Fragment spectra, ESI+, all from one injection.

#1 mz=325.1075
107.0493:6[C7H7O+] 123.0445:14[C7H7O2+] 131.0495:11[C9H7O+] 147.0445:100[C9H7O2+] 148.0478:7 163.0392:66[C9H7O3+] 223.0755:7[C15H11O2+] 241.0862:54[C15H13O3+] 242.0896:10 325.1074:22[precursor]
Interpretation: [M+H]+ of C19H16O5; a weak lead is O=C(C=Cc1ccc(O)cc1)CC(=O)C=Cc1ccc(O)c(O)c1 or something close to it. Likely class: Diarylheptanoids. (p = 0.52). Elutes at 3.5 min.
Chance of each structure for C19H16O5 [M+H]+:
O=C(C=Cc1ccc(O)cc1)CC(=O)C=Cc1ccc(O)c(O)c1: 0.32
O=C(C=Cc1ccccc1O)C=C(O)C=Cc1ccc(O)c(O)c1: 0.06
O=C(C=Cc1ccc(O)cc1)CC(=O)C=Cc1c(O)cccc1O: 0.04
something else: 0.58

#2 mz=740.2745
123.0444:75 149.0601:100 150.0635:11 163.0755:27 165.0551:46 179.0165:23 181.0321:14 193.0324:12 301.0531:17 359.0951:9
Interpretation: By mass alone: 123.0444 C7H7O2+. Ranked ion formulas (unconfirmed): C38H46NO12S+ (score 0.11, explains 90%). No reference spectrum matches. Elutes at 3.4 min.

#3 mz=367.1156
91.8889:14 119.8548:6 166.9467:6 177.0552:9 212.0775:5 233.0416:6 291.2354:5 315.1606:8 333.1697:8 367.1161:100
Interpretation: Ion formula probably C19H20NaO6+. Another ion of the same compound would help confirm this. Elutes at 3.8 min.

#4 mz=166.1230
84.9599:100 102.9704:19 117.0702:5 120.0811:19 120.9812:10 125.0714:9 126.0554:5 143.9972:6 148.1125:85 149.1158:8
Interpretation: Composition C10H16NO+; not identified further. Some main peaks are unassigned, so the spectrum may be mixed. Elutes at 0.9 min.

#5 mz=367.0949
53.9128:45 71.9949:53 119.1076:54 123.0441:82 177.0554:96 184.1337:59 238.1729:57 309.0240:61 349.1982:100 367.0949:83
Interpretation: Composition C19H20KO5+; not identified further. Another ion of the same compound would help confirm this. Elutes at 3.5 min.

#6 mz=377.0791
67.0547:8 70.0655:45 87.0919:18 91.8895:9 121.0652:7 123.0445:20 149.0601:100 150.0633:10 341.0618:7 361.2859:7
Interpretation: By mass alone: 123.0445 C7H7O2+, 121.0652 C8H9O+, 87.0919 C4H11N2+, 70.0655 C4H8N+, 67.0547 C5H7+. No confident formula. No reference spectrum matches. Elutes at 3.9 min.

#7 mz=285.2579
80.9481:74 81.0701:65[C6H9+] 95.0856:54[C7H11+] 109.1015:38[C8H13+] 135.1172:70[C10H15+] 147.1174:31[C11H15+] 149.1329:45[C11H17+] 189.1644:33[C14H21+] 201.0551:94 285.2580:100[precursor]
Interpretation: Composition C21H33+; not identified further. A better scan would help confirm this. (p = 0.98). Elutes at 5.3 min.
Chance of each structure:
pregnanediol, CC(O)C1CCC2C3CCC4CC(O)CCC4(C)C3CCC12C as [M+H-2H2O]+: 0.30
C=C1CCC(=CC=C2CCCC3(C)C(C)CCC23)CC1C as [M+H]+: 0.05
bolasterone m, CC1CC2CC(O)CCC2(C)C2CCC3(C)C(CCC3(C)O)C12 as [M+H-2H2O]+: 0.03
something else: 0.62

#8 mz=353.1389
137.0602:100[C8H9O2+] 145.0288:10[C9H5O2+] 151.0392:7[C8H7O3+] 161.0599:23[C10H9O2+] 177.0550:12[C10H9O3+] 197.0605:15[C13H9O2+] 229.0862:16[C14H13O3+] 253.0861:8[C16H13O3+] 259.0966:20[C15H15O4+] 285.1124:14[C17H17O4+]
Interpretation: [M+H]+ of C21H20O5; a weak lead is 1,7-bis(4-hydroxy-3-methoxyphenyl)-1,4,6-heptatrien-3-one, COc1cc(C=CC=CC(=O)C=Cc2ccc(O)c(OC)c2)ccc1O or something close to it. (p = 0.51). Elutes at 4.3 min.
Chance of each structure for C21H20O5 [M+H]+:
1,7-bis(4-hydroxy-3-methoxyphenyl)-1,4,6-heptatrien-3-one, COc1cc(C=CC=CC(=O)C=Cc2ccc(O)c(OC)c2)ccc1O: 0.37
COc1cc(C=CC(O)=CC(=O)C=Cc2ccc(O)c(C)c2)ccc1O: 0.04
7,7-bis(4-hydroxy-3-methoxyphenyl)hepta-1,4,6-trien-3-one, C=CC(=O)C=CC=C(c1ccc(O)c(OC)c1)c1ccc(O)c(OC)c1: 0.04
something else: 0.55

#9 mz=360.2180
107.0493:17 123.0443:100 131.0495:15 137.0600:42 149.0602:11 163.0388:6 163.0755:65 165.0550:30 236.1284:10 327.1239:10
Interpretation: Ranked ion formulas (unconfirmed): C21H30NO4+ (score 0.58, explains 70%). If C21H30NO4+: assigned ions: 236.1284 C13H18NO3+, 165.0550 C9H9O3+, 163.0755 C10H11O2+, 163.0388 C9H7O3+, 149.0602 C9H9O2+, 137.0600 C8H9O2+, 131.0495 C9H7O+, 123.0443 C7H7O2+, 107.0493 C7H7O+. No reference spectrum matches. Elutes at 3.6 min.

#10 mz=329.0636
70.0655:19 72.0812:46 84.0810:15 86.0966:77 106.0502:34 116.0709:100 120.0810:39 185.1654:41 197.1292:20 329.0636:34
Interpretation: By mass alone: 120.0810 C8H10N+, 116.0709 C5H10NO2+, 106.0502 C3H8NO3+, 86.0966 C5H12N+, 84.0810 C5H10N+, 72.0812 C4H10N+, 70.0655 C4H8N+. No confident formula. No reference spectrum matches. Elutes at 2.1 min.

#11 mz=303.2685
81.0701:27[C6H9+] 90.9767:100 95.0856:28[C7H11+] 109.1014:38[C8H13+] 135.1172:54[C10H15+] 149.1326:35[C11H17+] 189.1643:36[C14H21+] 203.1803:31[C15H23+] 285.2577:96[C21H33+] 286.2612:22
Interpretation: Composition C21H35O+; not identified further. (p = 1.00). Elutes at 5.1 min.
Chance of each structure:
pregnanediol, CC(O)C1CCC2C3CCC4CC(O)CCC4(C)C3CCC12C as [M+H-H2O]+: 0.11
5alpha-Pregnan-20-one, CC(=O)C1CCC2C3CCC4CCCCC4(C)C3CCC12C as [M+H]+: 0.08
CC12CCCCC1=CCC1C2CCC2(C)C(CCO)CCC12 as [M+H]+: 0.06
3beta-Hydroxypregn-5-ene, CCC1CCC2C3CC=C4CC(O)CCC4(C)C3CCC12C as [M+H]+: 0.04
something else: 0.71

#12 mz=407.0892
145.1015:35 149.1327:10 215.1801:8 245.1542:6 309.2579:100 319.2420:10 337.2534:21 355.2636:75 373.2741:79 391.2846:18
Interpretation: By mass alone: 149.1327 C11H17+, 145.1015 C11H13+. No confident formula. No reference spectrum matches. Elutes at 4.7 min.

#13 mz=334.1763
86.0966:83[C5H12N+] 120.0811:33[C8H10N+] 175.0870:51[C10H11N2O+] 177.1026:41[C10H13N2O+] 192.1138:17[C10H14N3O+] 193.0979:38[C10H13N2O2+] 203.0821:22[C11H11N2O2+] 221.0923:73[C11H13N2O3+] 235.1190:100 236.1036:20[C11H14N3O3+]
Interpretation: Ion formula probably C17H24N3O4+. (p = 0.53). Elutes at 2.7 min.

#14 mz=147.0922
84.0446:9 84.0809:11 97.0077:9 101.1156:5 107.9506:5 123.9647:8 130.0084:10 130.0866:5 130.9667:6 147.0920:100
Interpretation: Composition C9H11N2+; not identified further. Possibly formed in the source. Elutes at 2.2 min.

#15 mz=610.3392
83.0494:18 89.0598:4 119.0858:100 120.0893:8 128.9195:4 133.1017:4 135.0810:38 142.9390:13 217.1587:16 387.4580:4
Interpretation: By mass alone: 135.0810 C9H11O+, 119.0858 C9H11+, 83.0494 C5H7O+. Ranked ion formulas (unconfirmed): C35H48NO8+ (score 0.20, explains 63%). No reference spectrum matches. Elutes at 4.8 min.

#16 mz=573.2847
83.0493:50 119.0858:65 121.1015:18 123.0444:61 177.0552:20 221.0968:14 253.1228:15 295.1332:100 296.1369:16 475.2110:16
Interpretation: By mass alone: 123.0444 C7H7O2+, 121.1015 C9H13+, 119.0858 C9H11+, 83.0493 C5H7O+. No confident formula. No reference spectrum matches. Elutes at 5.1 min.

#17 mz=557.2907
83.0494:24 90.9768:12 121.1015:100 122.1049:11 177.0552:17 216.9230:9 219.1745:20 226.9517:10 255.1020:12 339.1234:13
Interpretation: By mass alone: 121.1015 C9H13+, 83.0494 C5H7O+. Ranked ion formulas (unconfirmed): C35H41O6+ (score 0.43, explains 60%). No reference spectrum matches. Elutes at 5.4 min.

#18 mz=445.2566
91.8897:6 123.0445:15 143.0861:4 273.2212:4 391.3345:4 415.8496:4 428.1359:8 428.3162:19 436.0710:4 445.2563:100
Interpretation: Ion formula probably C24H38NaO6+. Another ion of the same compound would help confirm this. Elutes at 3.6 min.

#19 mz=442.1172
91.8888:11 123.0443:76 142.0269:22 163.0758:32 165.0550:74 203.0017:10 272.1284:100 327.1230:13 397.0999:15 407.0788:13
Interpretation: By mass alone: 123.0443 C7H7O2+. No confident formula. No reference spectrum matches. Elutes at 3.7 min.

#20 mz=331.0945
91.8891:5 95.0857:3[C7H11+] 107.0494:76[C7H7O+] 108.0528:5 121.0650:3[C8H9O+] 123.0444:5[C7H7O2+] 123.1172:3 137.0603:3 149.0602:5[C9H9O2+] 331.0946:100[precursor]
Interpretation: Likely Bisdemethoxycurcumin, O=C(C=Cc1ccc(O)cc1)CC(=O)C=Cc1ccc(O)cc1 (C19H16O4, [M+Na]+). Another ion of the same compound would help confirm this. (p = 0.86). Elutes at 3.8 min.

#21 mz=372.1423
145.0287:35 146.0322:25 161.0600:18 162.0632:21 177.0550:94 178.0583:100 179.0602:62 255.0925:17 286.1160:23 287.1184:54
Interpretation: No confident formula. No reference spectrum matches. Elutes at 4.7 min.

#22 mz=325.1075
107.0494:9[C7H7O+] 131.0495:14[C9H7O+] 147.0444:100[C9H7O2+] 148.0479:10 163.0391:74[C9H7O3+] 164.0426:9 223.0759:12[C15H11O2+] 241.0862:68[C15H13O3+] 242.0896:10 325.1075:17[precursor]
Interpretation: [M+H]+ of C19H16O5; a weak lead is O=C(C=Cc1ccc(O)cc1)CC(=O)C=Cc1ccc(O)c(O)c1 or something close to it. (p = 0.52). Elutes at 4.3 min.
Chance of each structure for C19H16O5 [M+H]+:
O=C(C=Cc1ccc(O)cc1)CC(=O)C=Cc1ccc(O)c(O)c1: 0.43
O=C(C=Cc1ccccc1O)C=C(O)C=Cc1ccc(O)c(O)c1: 0.06
O=C(C=Cc1ccc(O)cc1)CC(=O)C=Cc1c(O)cccc1O: 0.04
something else: 0.47

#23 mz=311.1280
85.1014:10 95.0857:9[C7H11+] 107.0494:100[C7H7O+] 113.0963:17[C7H13O+] 119.0858:13[C9H11+] 121.1015:10[C9H13+] 147.0445:11[C9H7O2+] 149.0602:17[C9H9O2+] 277.2168:12 295.2273:13
Interpretation: Ion formula probably C19H19O4+. (p = 0.74). Elutes at 4.1 min.

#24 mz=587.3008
83.0493:30[C5H7O+] 91.8881:6 93.0699:7[C7H9+] 119.0860:17[C9H11+] 121.1015:100[C9H13+] 122.1049:7 145.0290:11[C9H5O2+] 177.0549:43[C10H9O3+] 219.1747:22[C15H23O+] 570.3543:6
Interpretation: C36H43O7+; most likely C36H42O7 as [M+H]+. No structure assigned. (p = 0.78). Elutes at 5.4 min.
Chance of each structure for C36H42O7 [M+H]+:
COc1cc(C=CC(=O)C=C(O)C=Cc2ccc(OC3C=C(C)CCC3C(C)CC(=O)C=C(C)C)c(OC)c2)ccc1O (in silico): 0.12
COc1cc(C=CC(O)=CC(=O)C2C3C=C(C)C(CC3C(C)CC(=O)C=C(C)C)C2c2ccc(O)c(OC)c2)ccc1O: 0.03
something else: 0.85

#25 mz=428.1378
86.0966:8 107.0494:11[C7H7O+] 123.0444:62[C7H7O2+] 131.0495:26[C9H7O+] 149.0600:100[C9H9O2+] 150.0633:10 163.0755:42[C10H11O2+] 165.0548:7[C9H9O3+] 187.0063:7[C7H7O4S+] 393.0997:10
Interpretation: Ion formula probably C19H26NO8S+. (p = 0.58). Elutes at 3.0 min.
Chance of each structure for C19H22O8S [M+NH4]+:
1,7-bis(3,4-dihydroxyphenyl)-5-oxoheptane-3-sulfonic acid, O=C(CCc1ccc(O)c(O)c1)CC(CCc1ccc(O)c(O)c1)S(=O)(=O)O: 0.22
something else: 0.78

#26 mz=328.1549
58.0657:25[C3H8N+] 107.0493:100[C7H7O+] 123.0444:91[C7H7O2+] 147.0444:16[C9H7O2+] 164.0708:11[C9H10NO2+] 164.1071:12[C10H14NO+] 180.1023:10[C10H14NO2+] 206.1180:12[C12H16NO2+] 222.1126:17[C12H16NO3+] 328.1547:56[precursor]
Interpretation: C19H22NO4+; most likely C19H21NO4 as [M+H]+. No structure assigned. (p = 0.71). Elutes at 3.5 min.

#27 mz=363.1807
123.0444:100[C7H7O2+] 137.0601:29[C8H9O2+] 148.0760:19 149.0600:47[C9H9O2+] 163.0755:50[C10H11O2+] 165.0550:25[C9H9O3+] 166.0865:23 194.0818:11 301.1547:16 319.1656:12
Interpretation: C20H27O6+; most likely C20H26O6 as [M+H]+. No structure assigned. (p = 0.90). Elutes at 3.2 min.
Chance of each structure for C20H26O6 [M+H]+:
Secoisolariciresinol, COc1cc(CC(CO)C(CO)Cc2ccc(O)c(OC)c2)ccc1O: 0.11
something else: 0.89

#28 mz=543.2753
83.0493:10[C5H7O+] 91.8888:8 119.0859:25[C9H11+] 121.1015:31[C9H13+] 142.9389:7 147.0444:100[C9H7O2+ coumaroyl acylium] 148.0480:11 225.0914:17[C15H13O2+] 229.0863:19[C14H13O3+] 309.1135:7[C19H17O4+]
Interpretation: Likely Didemethoxybisabolocurcumin Ether, CC(C)=CC(=O)CC(C)C1CC(O)C(C)=CC1Oc1ccc(C=CC(O)=CC(=O)C=Cc2ccc(O)cc2)cc1 (C34H38O6, [M+H]+). (p = 0.72). Elutes at 5.0 min.
Chance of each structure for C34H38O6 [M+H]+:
Didemethoxybisabolocurcumin Ether, CC(C)=CC(=O)CC(C)C1CC(O)C(C)=CC1Oc1ccc(C=CC(O)=CC(=O)C=Cc2ccc(O)cc2)cc1: 0.72
something else: 0.28

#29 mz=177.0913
88.0216:31 91.0542:9[C7H7+] 91.8877:10 91.8904:11 128.9510:24 131.0858:43[C10H11+] 131.9745:12 146.9618:14 159.0806:89[C11H11O+] 177.0914:100[precursor]
Interpretation: C11H13O2+; most likely C11H12O2 as [M+H]+. No structure assigned. (p = 0.85). Elutes at 2.9 min.

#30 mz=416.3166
76.0396:100[C2H6NO2+] 81.0701:23[C6H9+] 85.0649:20[C5H9O+] 111.0443:29[C6H7O2+] 129.0549:18[C6H9O3+] 147.0656:17 201.1129:21 323.2735:25[C24H35+] 324.2768:15 416.3167:24[precursor]
Interpretation: Likely Glycolithocholic acid, CC(CCC(=O)NCC(=O)O)C1CCC2C3CCC4CC(O)CCC4(C)C3CCC12C or a close isomer (C26H43NO4, [M+H-H2O]+). (p = 0.84). Elutes at 4.3 min.
Chance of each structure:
Glycolithocholic acid, CC(CCC(=O)NCC(=O)O)C1CCC2C3CCC4CC(O)CCC4(C)C3CCC12C as [M+H-H2O]+: 0.47
CC(CCC(=O)NCC(=O)O)C1CCC2C3CCC4CC=CCC4(C)C3CCC12C as [M+H]+ (in silico): 0.03
something else: 0.50

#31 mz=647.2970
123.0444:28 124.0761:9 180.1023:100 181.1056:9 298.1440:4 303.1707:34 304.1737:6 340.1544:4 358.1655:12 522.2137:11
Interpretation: By mass alone: 124.0761 C7H10NO+, 123.0444 C7H7O2+. No confident formula. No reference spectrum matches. Elutes at 3.8 min.

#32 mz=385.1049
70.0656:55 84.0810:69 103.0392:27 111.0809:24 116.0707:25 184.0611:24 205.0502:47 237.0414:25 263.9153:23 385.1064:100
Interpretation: By mass alone: 116.0707 C5H10NO2+, 111.0809 C7H11O+, 103.0392 C4H7O3+, 84.0810 C5H10N+, 70.0656 C4H8N+. No confident formula. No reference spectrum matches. Elutes at 3.0 min.

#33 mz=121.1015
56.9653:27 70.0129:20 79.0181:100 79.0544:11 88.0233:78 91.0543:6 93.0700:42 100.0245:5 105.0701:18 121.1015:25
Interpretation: Ion formula probably C9H13+. Possibly formed in the source. Some main peaks are unassigned, so the spectrum may be mixed. Elutes at 5.0 min.

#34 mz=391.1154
57.0704:6[C4H9+] 71.0859:9[C5H11+] 145.1015:5[C11H13+] 149.0236:60[C8H5O3+] 150.0271:5 167.0341:6[C8H7O4+] 309.2579:11 355.2635:7 373.2743:2 391.1156:100[precursor]
Interpretation: C21H20NaO6+; most likely C21H20O6 as [M+Na]+. No structure assigned. (p = 0.86). Elutes at 4.7 min.

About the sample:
Species: Homo sapiens
MS platform: Q Exactive
Study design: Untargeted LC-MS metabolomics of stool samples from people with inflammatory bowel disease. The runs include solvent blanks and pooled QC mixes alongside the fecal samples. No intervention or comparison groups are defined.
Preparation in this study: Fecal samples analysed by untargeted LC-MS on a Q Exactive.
Material: feces
Clinical group: inflammatory bowel disease
Project: IBD Stool Samples Metabolomics
MassIVE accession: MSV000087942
